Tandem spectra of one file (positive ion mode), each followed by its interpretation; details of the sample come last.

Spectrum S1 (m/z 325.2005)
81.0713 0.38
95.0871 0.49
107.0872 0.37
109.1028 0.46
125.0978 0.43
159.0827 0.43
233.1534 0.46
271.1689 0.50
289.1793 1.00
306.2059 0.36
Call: Composition C18H29O5+; not identified further. This scan alone may not settle the call. Some main peaks are unassigned, so the spectrum may be mixed. RT = 4.3 min

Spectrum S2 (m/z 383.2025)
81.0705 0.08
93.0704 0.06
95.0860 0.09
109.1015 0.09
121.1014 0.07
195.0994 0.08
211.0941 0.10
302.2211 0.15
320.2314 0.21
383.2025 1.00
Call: Small ions: 109.1015 C8H13+, 95.0860 C7H11+, 93.0704 C7H9+, 81.0705 C6H9+. RT = 4.3 min

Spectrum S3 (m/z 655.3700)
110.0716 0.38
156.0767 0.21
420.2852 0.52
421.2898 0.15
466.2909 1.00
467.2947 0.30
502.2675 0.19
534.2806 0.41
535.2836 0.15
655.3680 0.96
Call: Small ions: 156.0767 C6H10N3O2+, 110.0716 C5H8N3+. RT = 4.3 min

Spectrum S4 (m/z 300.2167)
84.0449 0.54 (C4H6NO+)
88.1126 0.50 (C5H14N+)
95.0860 0.44 (C7H11+)
102.0553 0.51 (C4H8NO2+)
109.1015 0.76 (C8H13+)
121.1013 0.54
130.0500 0.87 (C5H8NO3+)
148.0604 1.00 (C5H10NO4+)
149.0961 0.44 (C10H13O+)
282.2061 0.63 (C16H28NO3+ loss of H2O)
Call: Tentatively CCCCCCCCC=CCNC(CCC(=O)O)C(=O)O or a related isomer (C16H29NO4, [M+H]+). RT = 4.3 min.
Chance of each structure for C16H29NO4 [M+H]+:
CCCCCCCCC=CCNC(CCC(=O)O)C(=O)O: 51%
4-amino-5-oxo-5-undec-10-enoxypentanoic acid, C=CCCCCCCCCCOC(=O)C(N)CCC(=O)O: 3%
other: 46%

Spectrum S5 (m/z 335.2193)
81.0705 0.03 (C6H9+)
93.0704 0.03 (C7H9+)
95.0860 0.04 (C7H11+)
105.0702 0.03 (C8H9+)
107.0859 0.03 (C8H11+)
277.2157 0.03 (C18H29O2+ loss of H3NaO2)
295.2263 0.03 (C18H31O3+ loss of HNaO)
317.2091 0.18 (C18H30NaO3+ loss of H2O)
318.2110 0.06
335.2186 1.00 (precursor)
Call: Ion formula probably C18H32NaO4+. This scan alone may not settle the call. RT = 4.3 min

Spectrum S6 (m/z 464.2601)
81.0705 0.08 (C6H9+)
93.0704 0.07 (C7H9+)
95.0861 0.08 (C7H11+)
109.1016 0.07 (C8H13+)
152.0318 0.07 (C5H7NNaO3+)
170.0422 0.08 (C5H9NNaO4+)
324.1415 0.09 (C14H23NNaO6+)
335.2196 0.10 (C18H32NaO4+)
446.2596 0.07
464.2611 1.00 (precursor)
Call: Ion formula probably C23H39NNaO7+. This ion alone may not settle the call. RT = 4.3 min

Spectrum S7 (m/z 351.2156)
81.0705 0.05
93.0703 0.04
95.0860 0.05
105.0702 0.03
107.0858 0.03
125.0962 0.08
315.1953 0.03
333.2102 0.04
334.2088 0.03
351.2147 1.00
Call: Mass differences fit 2 H2O to 315.1953. Small ions: 107.0858 C8H11+, 105.0702 C8H9+, 95.0860 C7H11+, 93.0703 C7H9+, 81.0705 C6H9+. Ranked ion formulas (unconfirmed): C20H31O5+, score 0.30. RT = 4.3 min

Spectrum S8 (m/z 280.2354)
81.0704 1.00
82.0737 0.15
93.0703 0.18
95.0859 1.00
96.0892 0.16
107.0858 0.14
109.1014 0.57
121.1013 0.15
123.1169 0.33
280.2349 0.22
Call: Composition C18H31O2+; not identified further. The selected precursor is its M+1 isotope peak. RT = 4.3 min

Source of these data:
Source given for the study: Homo sapiens
Acquired on: Q Exactive
Study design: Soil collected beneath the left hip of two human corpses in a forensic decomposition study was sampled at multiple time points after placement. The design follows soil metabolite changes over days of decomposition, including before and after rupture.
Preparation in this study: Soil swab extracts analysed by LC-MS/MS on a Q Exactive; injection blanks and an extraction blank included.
Sample: setting: pine forest; treatment: corpse decomposition; health: post rupture; material: soil beneath corpse left hip; time: 18 days since placement
Project: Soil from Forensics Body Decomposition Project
Keywords: Corpse, Swab, Decomposition
Accession: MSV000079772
